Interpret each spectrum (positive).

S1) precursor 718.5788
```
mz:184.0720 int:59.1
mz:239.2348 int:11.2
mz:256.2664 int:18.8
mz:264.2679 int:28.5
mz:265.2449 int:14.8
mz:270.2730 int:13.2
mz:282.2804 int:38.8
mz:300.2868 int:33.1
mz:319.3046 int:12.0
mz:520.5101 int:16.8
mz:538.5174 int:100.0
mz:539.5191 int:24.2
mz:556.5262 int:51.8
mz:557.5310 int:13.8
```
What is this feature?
Mass differences fit C6H10O5 to 556.5262, C6H12O6 to 538.5174. No formula scored well. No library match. It comes off at 12.6 min.

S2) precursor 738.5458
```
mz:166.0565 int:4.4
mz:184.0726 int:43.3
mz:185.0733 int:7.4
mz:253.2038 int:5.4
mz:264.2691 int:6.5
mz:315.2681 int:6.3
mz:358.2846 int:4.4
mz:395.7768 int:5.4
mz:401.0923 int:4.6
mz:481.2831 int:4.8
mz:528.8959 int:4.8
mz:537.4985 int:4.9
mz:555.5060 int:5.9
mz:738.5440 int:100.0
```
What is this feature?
Tentatively the lipid PC O-34:5 (C42H76NO7P, [M+H]+). A better scan would help confirm this. It comes off at 12.7 min.
Peak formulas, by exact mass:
  738.5440 = C42H77NO7P+ precursor
  537.4985 = C38H65O+
  315.2681 = C22H35O+
  264.2691 = C18H34N+
  184.0726 = C5H15NO4P+

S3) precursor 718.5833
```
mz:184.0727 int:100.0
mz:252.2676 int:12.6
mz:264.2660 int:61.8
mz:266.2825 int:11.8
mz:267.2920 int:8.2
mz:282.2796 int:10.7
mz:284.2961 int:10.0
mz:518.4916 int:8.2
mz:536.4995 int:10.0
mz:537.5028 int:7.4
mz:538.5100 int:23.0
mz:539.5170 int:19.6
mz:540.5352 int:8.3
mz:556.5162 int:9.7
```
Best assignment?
Ranked ion formulas (unconfirmed): C39H81N3O6P+, score 0.10. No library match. It comes off at 12.9 min.

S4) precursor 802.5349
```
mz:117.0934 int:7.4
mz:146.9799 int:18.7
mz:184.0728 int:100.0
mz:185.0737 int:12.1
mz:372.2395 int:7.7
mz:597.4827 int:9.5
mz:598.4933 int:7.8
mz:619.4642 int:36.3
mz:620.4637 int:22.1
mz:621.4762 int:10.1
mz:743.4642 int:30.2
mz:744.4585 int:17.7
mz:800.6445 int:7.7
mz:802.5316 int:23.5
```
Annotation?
Probably PC 38:7;O, C46H78NO9P, as [M+H-H2O]+. It comes off at 12.9 min.
Peak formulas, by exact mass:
  802.5316 = C46H77NO8P+ precursor
  744.4585 = C42H67NO8P+ loss of C4H10
  743.4642 = C43H68O8P+ loss of C3H9N
  184.0728 = C5H15NO4P+

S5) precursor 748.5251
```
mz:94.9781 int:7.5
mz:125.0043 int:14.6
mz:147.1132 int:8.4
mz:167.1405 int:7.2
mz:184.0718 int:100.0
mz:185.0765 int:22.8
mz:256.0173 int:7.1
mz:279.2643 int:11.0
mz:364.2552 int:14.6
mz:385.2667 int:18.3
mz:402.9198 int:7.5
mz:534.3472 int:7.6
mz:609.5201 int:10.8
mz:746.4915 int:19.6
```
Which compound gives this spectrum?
The ion is C43H75NO7P+. Likely class: Glycerophospholipids. A better scan would help confirm this. It comes off at 13.2 min.
Peak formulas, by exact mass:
  609.5201 = C41H69O3+ loss of C2H6NO4P
  184.0718 = C5H15NO4P+

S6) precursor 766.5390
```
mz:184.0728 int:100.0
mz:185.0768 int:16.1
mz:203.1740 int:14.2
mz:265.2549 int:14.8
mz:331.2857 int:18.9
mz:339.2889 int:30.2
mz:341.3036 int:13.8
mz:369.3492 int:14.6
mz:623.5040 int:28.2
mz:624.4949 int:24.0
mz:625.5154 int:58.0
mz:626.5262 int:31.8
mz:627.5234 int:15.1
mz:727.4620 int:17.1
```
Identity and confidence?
Best ion formula, uncertain: C43H77NO8P+. Likely class: Glycerophospholipids. It comes off at 13.2 min.
Peak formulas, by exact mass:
  626.5262 = C37H73NO4P+ loss of C6H4O4
  369.3492 = C27H45+
  341.3036 = C21H41O3+
  339.2889 = C21H39O3+
  184.0728 = C5H15NO4P+

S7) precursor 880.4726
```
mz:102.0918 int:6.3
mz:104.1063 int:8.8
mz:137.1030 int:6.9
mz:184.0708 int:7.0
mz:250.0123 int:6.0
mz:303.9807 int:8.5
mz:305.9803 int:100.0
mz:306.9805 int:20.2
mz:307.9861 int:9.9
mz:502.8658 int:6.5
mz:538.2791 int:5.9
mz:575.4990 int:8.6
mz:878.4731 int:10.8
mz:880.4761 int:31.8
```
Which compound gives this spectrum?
Fragments with one fitting formula: 104.1063 C5H14NO+, 102.0918 C5H12NO+. No formula scored well. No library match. It comes off at 13.4 min.

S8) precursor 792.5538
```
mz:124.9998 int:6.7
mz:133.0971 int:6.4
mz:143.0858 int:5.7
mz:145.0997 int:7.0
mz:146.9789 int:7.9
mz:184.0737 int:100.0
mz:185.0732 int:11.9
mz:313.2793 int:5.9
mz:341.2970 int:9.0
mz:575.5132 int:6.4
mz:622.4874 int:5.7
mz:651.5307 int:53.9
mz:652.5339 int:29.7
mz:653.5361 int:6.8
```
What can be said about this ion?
Best ion formula, uncertain: C45H79NO8P+. Likely class: Glycerophospholipids. It comes off at 13.4 min.
Peak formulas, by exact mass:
  184.0737 = C5H15NO4P+
  145.0997 = C11H13+
  143.0858 = C11H11+
  124.9998 = C2H6O4P+

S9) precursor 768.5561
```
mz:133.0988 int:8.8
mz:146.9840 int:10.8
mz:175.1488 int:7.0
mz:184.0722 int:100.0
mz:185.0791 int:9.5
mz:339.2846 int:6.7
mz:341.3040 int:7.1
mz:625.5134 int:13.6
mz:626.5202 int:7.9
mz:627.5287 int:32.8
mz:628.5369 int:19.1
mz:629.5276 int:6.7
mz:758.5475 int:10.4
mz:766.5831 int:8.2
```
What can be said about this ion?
Best ion formula, uncertain: C43H79NO8P+. Likely class: Glycerophospholipids. It comes off at 13.5 min.
Peak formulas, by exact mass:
  629.5276 = C37H74O5P+ loss of C6H5NO3
  628.5369 = C37H75NO4P+ loss of C6H4O4
  341.3040 = C21H41O3+
  185.0791 = C9H13O4+
  184.0722 = C5H15NO4P+
  175.1488 = C13H19+
  146.9840 = C4H4O4P+

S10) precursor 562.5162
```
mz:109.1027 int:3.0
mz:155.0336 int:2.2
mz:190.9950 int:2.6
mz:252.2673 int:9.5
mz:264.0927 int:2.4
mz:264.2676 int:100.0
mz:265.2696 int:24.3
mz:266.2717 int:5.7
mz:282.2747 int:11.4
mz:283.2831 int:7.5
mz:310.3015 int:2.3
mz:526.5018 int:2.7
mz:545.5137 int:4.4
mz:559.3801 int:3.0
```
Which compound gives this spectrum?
Likely formula C36H67NO3 ([M+H]+, ion C36H68NO3+). A better scan would help confirm this. It comes off at 13.6 min.
Peak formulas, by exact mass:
  264.2676 = C18H34N+
  252.2673 = C17H34N+

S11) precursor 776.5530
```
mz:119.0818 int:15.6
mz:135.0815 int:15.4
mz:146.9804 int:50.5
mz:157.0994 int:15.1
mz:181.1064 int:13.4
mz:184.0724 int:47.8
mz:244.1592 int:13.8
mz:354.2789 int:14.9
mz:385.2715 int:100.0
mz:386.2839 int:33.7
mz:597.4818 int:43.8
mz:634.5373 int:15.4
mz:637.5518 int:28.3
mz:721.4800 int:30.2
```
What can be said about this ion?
Best ion formula, uncertain: C45H79NO7P+. Likely class: Glycerophospholipids. It comes off at 13.6 min.
Peak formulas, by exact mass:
  637.5518 = C43H73O3+ loss of C2H6NO4P
  386.2839 = C28H36N+
  354.2789 = C24H36NO+
  184.0724 = C5H15NO4P+

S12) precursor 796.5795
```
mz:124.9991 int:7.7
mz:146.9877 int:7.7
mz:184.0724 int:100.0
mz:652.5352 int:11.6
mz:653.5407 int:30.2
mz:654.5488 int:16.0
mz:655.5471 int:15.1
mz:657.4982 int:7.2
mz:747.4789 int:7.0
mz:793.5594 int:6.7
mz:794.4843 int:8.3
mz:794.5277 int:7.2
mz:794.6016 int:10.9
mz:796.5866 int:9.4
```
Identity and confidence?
Best ion formula, uncertain: C45H83NO8P+. Likely class: Glycerophospholipids. It comes off at 13.7 min.
Peak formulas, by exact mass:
  796.5866 = C45H83NO8P+ precursor
  184.0724 = C5H15NO4P+
  124.9991 = C2H6O4P+

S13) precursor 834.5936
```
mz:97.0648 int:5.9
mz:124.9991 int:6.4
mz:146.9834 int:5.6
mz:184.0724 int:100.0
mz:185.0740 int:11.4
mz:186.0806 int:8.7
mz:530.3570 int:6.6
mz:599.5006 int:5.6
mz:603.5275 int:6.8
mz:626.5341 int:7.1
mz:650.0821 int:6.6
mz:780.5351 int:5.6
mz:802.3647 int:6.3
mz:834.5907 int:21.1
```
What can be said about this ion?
Likely formula C48H84NO8P ([M+H]+, ion C48H85NO8P+). Likely class: Glycerophospholipids. It comes off at 13.7 min.
Peak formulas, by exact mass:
  834.5907 = C48H85NO8P+ precursor
  599.5006 = C39H67O4+
  530.3570 = C28H53NO6P+
  184.0724 = C5H15NO4P+
  146.9834 = C4H4O4P+
  124.9991 = C2H6O4P+
  97.0648 = C6H9O+

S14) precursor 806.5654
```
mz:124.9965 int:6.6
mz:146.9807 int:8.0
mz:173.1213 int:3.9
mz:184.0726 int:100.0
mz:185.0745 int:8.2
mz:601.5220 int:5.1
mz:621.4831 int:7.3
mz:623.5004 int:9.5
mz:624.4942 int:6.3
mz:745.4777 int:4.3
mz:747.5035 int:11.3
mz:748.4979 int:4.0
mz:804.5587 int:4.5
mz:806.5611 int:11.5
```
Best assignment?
Probably PC 38:6, C46H80NO8P, as [M+H]+. A better scan would help confirm this. It comes off at 13.7 min.
Peak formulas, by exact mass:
  184.0726 = C5H15NO4P+

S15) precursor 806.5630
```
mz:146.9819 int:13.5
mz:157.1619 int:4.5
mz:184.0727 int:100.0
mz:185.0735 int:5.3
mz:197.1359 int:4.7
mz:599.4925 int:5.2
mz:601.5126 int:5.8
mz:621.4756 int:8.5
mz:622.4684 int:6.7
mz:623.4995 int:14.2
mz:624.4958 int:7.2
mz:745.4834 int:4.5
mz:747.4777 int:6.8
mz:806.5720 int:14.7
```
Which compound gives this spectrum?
Likely formula C46H80NO8P ([M+H]+, ion C46H81NO8P+). Likely class: Glycerophospholipids. It comes off at 13.8 min.
Peak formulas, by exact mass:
  806.5720 = C46H81NO8P+ precursor
  184.0727 = C5H15NO4P+

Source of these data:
Source: Mus musculus
Acquired on: maXis
Preparation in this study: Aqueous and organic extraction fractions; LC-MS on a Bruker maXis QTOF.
Extract: aqueous
Study: Mouse dataset
